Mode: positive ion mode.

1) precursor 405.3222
75.0439 [8](C3H7O2+)  81.0684 [5]  95.0858 [12](C7H11+)  97.0654 [4](C6H9O+)  109.0999 [10]  123.1162 [8](C9H15+)  239.2370 [9](C16H31O+)  257.2453 [7]  313.2746 [100](C19H37O3+ (C3H8O3 lost))  314.2755 [15]  315.2842 [5]
Call: Tentatively [3-(2,3-dihydroxypropoxy)-2-hydroxypropyl] hexadecanoate, CCCCCCCCCCCCCCCC(=O)OCC(O)COCC(O)CO or a related isomer (C22H44O6, [M+H]+). Likely class: Glycerolipids. (p = 0.51). Retention 8.2 min.
Chance of each structure for C22H44O6 [M+H]+: 0.29 [3-(2,3-dihydroxypropoxy)-2-hydroxypropyl] hexadecanoate, CCCCCCCCCCCCCCCC(=O)OCC(O)COCC(O)CO | 0.03 CCCCCCCCCCCCCCCC(=O)OC(CO)COCC(O)CO (in silico) | 0.68 none of these

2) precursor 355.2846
67.0551 [24](C5H7+)  79.0544 [7](C6H7+)  81.0704 [58](C6H9+)  91.0552 [14](C7H7+)  93.0700 [27](C7H9+)  95.0861 [95](C7H11+)  96.0892 [7]  97.0651 [9](C6H9O+)  105.0703 [12](C8H9+)  107.0854 [25](C8H11+)  109.1013 [100](C8H13+)  119.0862 [14](C9H11+)  120.0925 [7]  121.1029 [34]  123.0802 [7](C8H11O+)  123.1177 [19](C9H15+)  124.1207 [7]  133.1015 [48](C10H13+)  135.1174 [29](C10H15+)  137.1314 [28]  147.1163 [31](C11H15+)  148.1206 [10]  149.1329 [26](C11H17+)  150.1353 [7]  151.1479 [25](C11H19+)  161.1338 [38](C12H17+)  163.1478 [26](C12H19+)  165.1297 [7]  175.1493 [29](C13H19+)  177.1623 [10]  189.1645 [14](C14H21+)  245.2272 [56](C18H29+)  246.2298 [16]  263.2370 [49](C18H31O+ (C3H8O3 lost))  264.2392 [7]  337.2729 [17]
Call: Ion C21H39O4+, likely [M+H]+ of C21H38O4; structure open. (p = 0.94). Retention 8.2 min.

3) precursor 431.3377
67.0583 [4]  69.0724 [6]  75.0462 [8]  79.0564 [4]  81.0700 [6](C6H9+)  83.0862 [16](C6H11+)  85.1021 [5](C6H13+)  93.0707 [13](C7H9+)  95.0867 [23](C7H11+)  97.0672 [4]  97.1020 [11](C7H13+)  107.0860 [6](C8H11+)  109.1021 [10](C8H13+)  111.1175 [6](C8H15+)  121.1010 [20](C9H13+)  123.1163 [5](C9H15+)  131.0716 [5](C6H11O3+)  135.1172 [29](C10H15+)  136.1198 [4]  149.1334 [15](C11H17+)  151.1490 [6](C11H19+)  153.1286 [5](C10H17O+)  158.9628 [3]  165.1674 [5]  177.1600 [4]  247.2406 [11]  265.2522 [20]  311.2948 [28](C20H39O2+)  312.2986 [8]  337.2091 [8]  339.2895 [100](C21H39O3+ (C3H8O3 lost))  340.2912 [22]  413.3232 [7]
Call: Tentatively [2-(2,3-dihydroxypropoxy)-3-hydroxypropyl] octadec-9-enoate, CCCCCCCCC=CCCCCCCCC(=O)OCC(CO)OCC(O)CO or a related isomer (C24H46O6, [M+H]+). Likely class: Glycerolipids. (p = 0.52). Retention 8.3 min.
Chance of each structure for C24H46O6 [M+H]+: 0.18 Diglyceryl monooleate, CCCCCCCCC=CCCCCCCCC(=O)OCC(O)COCC(O)CO | 0.15 [2-(2,3-dihydroxypropoxy)-3-hydroxypropyl] octadec-9-enoate, CCCCCCCCC=CCCCCCCCC(=O)OCC(CO)OCC(O)CO | 0.10 CCCCCCCCC=CCCCCCCCC(=O)OC(CO)COCC(O)CO | 0.57 none of these

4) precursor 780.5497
146.9828 [26](C2H5NaO4P+)  184.0738 [100]  185.0748 [4]  465.2432 [4]  575.5018 [7](C35H68NaO4+)  576.5018 [7]  597.4819 [16]  598.4855 [6]  599.4891 [5]  721.4789 [16](C39H71NaO8P+ (C3H9N lost))  722.4714 [6]  723.4777 [8]  780.5530 [25](C42H80NNaO8P+ (precursor))
Call: Tentative composition C42H80NNaO8P+. Likely class: Glycerophospholipids. (p = 0.62). Retention 8.5 min.

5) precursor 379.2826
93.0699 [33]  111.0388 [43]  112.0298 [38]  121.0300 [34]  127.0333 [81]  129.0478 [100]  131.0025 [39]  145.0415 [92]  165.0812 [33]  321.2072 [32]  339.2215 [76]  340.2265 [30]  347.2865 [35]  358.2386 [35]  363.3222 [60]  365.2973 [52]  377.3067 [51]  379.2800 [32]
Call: Ion formula C21H40NaO4+; adduct and structure open. Another ion of the same compound would help confirm this. Some main peaks are unassigned, so the spectrum may be mixed. Retention 8.6 min.

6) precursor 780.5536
86.0976 [6](C5H12N+)  146.9818 [27](C2H5NaO4P+)  184.0737 [100]  185.0756 [3]  575.5013 [10](C35H68NaO4+)  576.5139 [4]  597.4861 [16]  598.4871 [9]  721.4792 [14](C39H71NaO8P+ (C3H9N lost))  722.4850 [7]  780.5534 [23](C42H80NNaO8P+ (precursor))
Call: Tentative composition C42H80NNaO8P+. Likely class: Glycerophospholipids. (p = 0.62). Retention 8.6 min.

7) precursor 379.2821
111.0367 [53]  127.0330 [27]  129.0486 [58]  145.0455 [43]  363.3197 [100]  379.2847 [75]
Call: Ion formula C21H40NaO4+; adduct and structure open. Another ion of the same compound would help confirm this. Some main peaks are unassigned, so the spectrum may be mixed. Retention 8.6 min.

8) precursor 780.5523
146.9820 [16](C2H5NaO4P+)  184.0733 [100]  185.0777 [3]  575.4996 [4]  576.5059 [4]  597.4813 [12]  598.4899 [6]  721.4776 [9](C39H71NaO8P+ (C3H9N lost))  722.4807 [4]  780.5490 [16](C42H80NNaO8P+ (precursor))
Call: Tentative composition C42H80NNaO8P+. Likely class: Glycerophospholipids. (p = 0.62). Retention 8.7 min.

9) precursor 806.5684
86.0959 [6](C5H12N+)  146.9816 [100](C2H5NaO4P+)  184.0733 [21]  465.2334 [7]  467.2532 [5](C23H41NaO6P+)  601.5186 [15]  603.5199 [5]  621.4793 [6]  623.5034 [59]  624.5027 [40]  625.5082 [22]  747.4890 [43]  748.4989 [20]  749.5074 [8]  806.5669 [83](C44H82NNaO8P+ (precursor))
Call: Tentative composition C44H82NNaO8P+. Likely class: Glycerophospholipids. (p = 0.74). Retention 8.9 min.

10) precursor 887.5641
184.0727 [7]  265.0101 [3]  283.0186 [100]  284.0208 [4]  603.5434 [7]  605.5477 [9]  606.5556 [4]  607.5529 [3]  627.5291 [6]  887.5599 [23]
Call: Ion formula C45H85NaO13P+; adduct and structure open. Retention 8.9 min.

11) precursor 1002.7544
146.9816 [3]  304.2670 [7]  305.2598 [3]  306.2802 [100](C20H36NO+)  307.2819 [18]  457.2345 [3]  597.4806 [3]  599.5015 [46]  600.5106 [19](C39H68O4+•)  601.5108 [3]  695.4612 [4]  721.4944 [4]  806.5199 [3]  806.5589 [5]  807.5677 [5]  808.5757 [3]
Call: Ion C59H105NO9P+, likely [M+H]+ of C59H104NO9P; structure open. Likely class: Glycerophospholipids. (p = 0.92). Retention 9.0 min.
Chance of each structure for C59H104NO9P [M+H]+: 0.30 CCCCCC=CCC=CCCCCCCCC(=O)NCCOP(=O)(O)OCC(COC(=O)CCCCCCCC=CCC=CCCCCC)OC(=O)CCCCCCCC=CCC=CCCCCC | 0.06 CCCC=CCC=CCCCCCCCC(=O)OCC(COP(=O)(O)OCCNC(=O)CCCCCCCC=CCC=CCCCCC)OC(=O)CCCCCCCCCC=CCC=CCCCCC | 0.64 none of these

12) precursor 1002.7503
263.2396 [5]  304.2632 [13](C20H34NO+)  305.2682 [4]  306.2792 [100](C20H36NO+)  307.2843 [22]  308.2921 [9]  426.2424 [7]  599.5069 [49](C39H67O4+)  600.5096 [24]  603.5444 [4]  719.4549 [3]  780.5541 [7](C44H79NO8P+)  806.5705 [3]  807.5735 [4]  1000.7422 [6]
Call: Ion C59H105NO9P+, likely [M+H]+ of C59H104NO9P; structure open. Likely class: Glycerophospholipids. (p = 0.92). Retention 9.0 min.
Chance of each structure for C59H104NO9P [M+H]+: 0.30 CCCCCC=CCC=CCCCCCCCC(=O)NCCOP(=O)(O)OCC(COC(=O)CCCCCCCC=CCC=CCCCCC)OC(=O)CCCCCCCC=CCC=CCCCCC | 0.06 CCCC=CCC=CCCCCCCCC(=O)OCC(COP(=O)(O)OCCNC(=O)CCCCCCCC=CCC=CCCCCC)OC(=O)CCCCCCCCCC=CCC=CCCCCC | 0.64 none of these

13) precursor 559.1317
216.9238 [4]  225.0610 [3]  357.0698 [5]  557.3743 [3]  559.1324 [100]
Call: Likely siloxane background ion. A better scan would help confirm this. (p = 0.93). Retention 9.1 min.

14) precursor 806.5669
86.0957 [6](C5H12N+)  146.9819 [100](C2H5NaO4P+)  147.9851 [4]  184.0741 [7]  465.2318 [5]  467.2601 [4]  599.5127 [3]  601.5204 [29]  602.5253 [13]  603.5284 [7]  621.4894 [4](C41H65O4+)  623.5036 [70]  624.5004 [37]  625.5124 [14]  626.5224 [4]  747.4932 [55](C41H73NaO8P+ (C3H9N lost))  748.4958 [32]  749.5007 [17](C40H73NNaO8P+•)  750.5200 [3]  806.5650 [94](C44H82NNaO8P+ (precursor))
Call: Tentative composition C44H82NNaO8P+. Likely class: Glycerophospholipids. (p = 0.74). Retention 9.2 min.

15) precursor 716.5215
80.9463 [3]  109.1014 [4](C8H13+)  140.0673 [4]  181.0856 [5](C10H13O3+)  239.2395 [5]  283.2828 [4]  306.2810 [100](C20H36NO+)  307.2821 [13]  313.2744 [9](C19H37O3+)  575.5071 [10](C37H67O4+)  576.5035 [3]  577.5178 [34]  578.5169 [10](C36H68NO4+)  597.4157 [38](C33H60NO6P+•)  598.4103 [14]  599.4208 [4]  621.4814 [3]
Call: Ion C39H75NO8P+, likely [M+H]+ of C39H74NO8P; structure open. Likely class: Glycerophospholipids. A better scan would help confirm this. (p = 0.84). Retention 9.3 min.

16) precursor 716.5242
95.0832 [4]  237.1111 [4]  239.2345 [4]  282.2767 [6]  283.2962 [3]  306.2792 [100](C20H36NO+)  307.2837 [25]  308.2944 [7]  313.2745 [4](C19H37O3+)  575.5051 [14](C37H67O4+)  576.5052 [5]  577.5161 [20]  578.5247 [10]  597.4112 [7]  621.4767 [3]
Call: Ion C39H75NO8P+, likely [M+H]+ of C39H74NO8P; structure open. Likely class: Glycerophospholipids. A better scan would help confirm this. (p = 0.88). Retention 9.3 min.

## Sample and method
Source given for the study: food metagenome
Mass spectrometer: maXis
Preparation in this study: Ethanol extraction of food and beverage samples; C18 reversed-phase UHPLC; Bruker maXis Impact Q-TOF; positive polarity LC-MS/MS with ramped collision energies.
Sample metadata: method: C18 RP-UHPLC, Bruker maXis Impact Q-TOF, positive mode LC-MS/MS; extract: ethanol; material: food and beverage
Title: Global Foodomics dataset 3500
Keywords: food
Repository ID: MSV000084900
